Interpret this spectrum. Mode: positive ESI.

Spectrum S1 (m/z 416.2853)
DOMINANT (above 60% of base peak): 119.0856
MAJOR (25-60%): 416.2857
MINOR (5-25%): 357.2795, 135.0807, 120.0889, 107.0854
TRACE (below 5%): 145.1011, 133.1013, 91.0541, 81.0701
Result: [M+Na]+ of C24H40O4; probably ChenoDeoxyCholic acid, CC(CCC(=O)O)C1CCC2C3C(O)CC4CC(O)CCC4(C)C3CCC12C or a near isomer. What was isolated is the M+1 isotope of that ion. (p = 0.77). Eluted at 5.8 min.
